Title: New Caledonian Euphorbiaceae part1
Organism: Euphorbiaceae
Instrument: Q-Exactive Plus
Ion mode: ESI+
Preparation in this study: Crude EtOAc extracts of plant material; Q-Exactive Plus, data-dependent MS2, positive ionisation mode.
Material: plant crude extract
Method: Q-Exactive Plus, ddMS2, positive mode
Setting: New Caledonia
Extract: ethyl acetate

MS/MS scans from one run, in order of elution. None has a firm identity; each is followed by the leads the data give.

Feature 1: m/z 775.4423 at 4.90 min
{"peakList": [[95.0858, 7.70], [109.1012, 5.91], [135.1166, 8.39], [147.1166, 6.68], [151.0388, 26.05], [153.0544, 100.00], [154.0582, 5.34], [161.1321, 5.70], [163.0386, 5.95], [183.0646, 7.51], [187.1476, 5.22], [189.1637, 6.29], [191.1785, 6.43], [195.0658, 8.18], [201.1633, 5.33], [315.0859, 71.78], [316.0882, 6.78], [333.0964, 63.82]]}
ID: Fragments with one fitting formula: 161.1321 C12H17+, 147.1166 C11H15+, 109.1012 C8H13+, 95.0858 C7H11+.

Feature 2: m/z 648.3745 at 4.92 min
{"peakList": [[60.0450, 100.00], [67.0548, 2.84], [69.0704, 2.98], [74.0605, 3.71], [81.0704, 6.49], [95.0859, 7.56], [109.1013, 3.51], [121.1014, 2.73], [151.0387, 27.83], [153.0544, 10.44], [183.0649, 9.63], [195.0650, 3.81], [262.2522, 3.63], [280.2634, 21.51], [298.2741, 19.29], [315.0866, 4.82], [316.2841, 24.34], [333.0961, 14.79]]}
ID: Fragments with one fitting formula: 95.0859 C7H11+, 81.0704 C6H9+, 60.0450 C2H6NO+.

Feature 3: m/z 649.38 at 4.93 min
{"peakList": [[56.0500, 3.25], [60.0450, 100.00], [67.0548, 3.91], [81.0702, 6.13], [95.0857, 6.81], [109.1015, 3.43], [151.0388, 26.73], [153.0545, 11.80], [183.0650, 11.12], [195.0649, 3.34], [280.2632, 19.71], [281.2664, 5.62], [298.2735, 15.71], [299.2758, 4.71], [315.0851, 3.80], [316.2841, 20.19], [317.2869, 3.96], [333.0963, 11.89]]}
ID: Fragments with one fitting formula: 95.0857 C7H11+, 81.0702 C6H9+, 60.0450 C2H6NO+.

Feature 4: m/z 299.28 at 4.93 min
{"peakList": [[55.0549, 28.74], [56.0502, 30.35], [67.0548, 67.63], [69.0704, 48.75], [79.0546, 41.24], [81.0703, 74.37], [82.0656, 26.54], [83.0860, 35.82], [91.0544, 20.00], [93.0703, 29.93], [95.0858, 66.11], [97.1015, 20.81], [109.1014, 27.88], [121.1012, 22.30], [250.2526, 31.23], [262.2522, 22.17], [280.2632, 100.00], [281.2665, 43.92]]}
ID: Fragments with one fitting formula: 97.1015 C7H13+, 95.0858 C7H11+, 93.0703 C7H9+, 91.0544 C7H7+, 83.0860 C6H11+, 82.0656 C5H8N+, 81.0703 C6H9+, 79.0546 C6H7+, 69.0704 C5H9+, 67.0548 C5H7+, 56.0502 C3H6N+, 55.0549 C4H7+. Possible markers: 91.0544 (benzyl or tropylium).

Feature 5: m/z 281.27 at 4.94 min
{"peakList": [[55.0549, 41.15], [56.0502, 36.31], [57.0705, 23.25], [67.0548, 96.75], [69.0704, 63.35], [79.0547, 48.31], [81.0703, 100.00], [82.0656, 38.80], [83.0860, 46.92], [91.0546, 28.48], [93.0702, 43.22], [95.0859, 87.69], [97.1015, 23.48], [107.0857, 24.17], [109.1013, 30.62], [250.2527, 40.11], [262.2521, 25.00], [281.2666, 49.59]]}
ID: Fragments with one fitting formula: 82.0656 C5H8N+, 81.0703 C6H9+, 79.0547 C6H7+, 69.0704 C5H9+, 67.0548 C5H7+, 57.0705 C4H9+, 56.0502 C3H6N+, 55.0549 C4H7+.

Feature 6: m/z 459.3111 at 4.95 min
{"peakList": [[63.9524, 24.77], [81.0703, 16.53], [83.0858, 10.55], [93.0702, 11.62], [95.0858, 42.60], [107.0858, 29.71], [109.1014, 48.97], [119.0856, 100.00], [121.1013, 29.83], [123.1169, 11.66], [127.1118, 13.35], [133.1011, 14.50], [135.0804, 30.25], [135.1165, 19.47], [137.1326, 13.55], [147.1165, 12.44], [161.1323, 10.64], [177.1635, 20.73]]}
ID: Fragments with one fitting formula: 161.1323 C12H17+, 147.1165 C11H15+, 137.1326 C10H17+, 135.0804 C9H11O+, 133.1011 C10H13+, 127.1118 C8H15O+, 123.1169 C9H15+, 119.0856 C9H11+, 109.1014 C8H13+, 107.0858 C8H11+, 95.0858 C7H11+, 93.0702 C7H9+, 83.0858 C6H11+, 81.0703 C6H9+.

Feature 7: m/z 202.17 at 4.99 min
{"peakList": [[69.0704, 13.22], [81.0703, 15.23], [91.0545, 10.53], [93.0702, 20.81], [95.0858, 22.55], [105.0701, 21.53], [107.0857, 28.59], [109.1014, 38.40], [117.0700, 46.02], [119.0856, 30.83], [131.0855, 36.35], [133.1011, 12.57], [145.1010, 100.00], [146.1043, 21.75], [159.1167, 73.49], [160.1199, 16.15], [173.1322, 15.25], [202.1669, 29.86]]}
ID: Fragments with one fitting formula: 173.1322 C13H17+, 159.1167 C12H15+, 145.1010 C11H13+, 133.1011 C10H13+, 131.0855 C10H11+.

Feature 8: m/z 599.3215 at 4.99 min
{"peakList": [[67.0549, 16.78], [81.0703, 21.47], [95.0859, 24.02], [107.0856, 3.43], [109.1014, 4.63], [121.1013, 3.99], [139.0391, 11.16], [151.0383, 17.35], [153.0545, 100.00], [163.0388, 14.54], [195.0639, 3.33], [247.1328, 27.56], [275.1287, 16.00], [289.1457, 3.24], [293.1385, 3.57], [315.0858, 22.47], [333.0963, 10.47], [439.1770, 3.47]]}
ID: Fragments with one fitting formula: 139.0391 C7H7O3+, 95.0859 C7H11+, 81.0703 C6H9+, 67.0549 C5H7+.
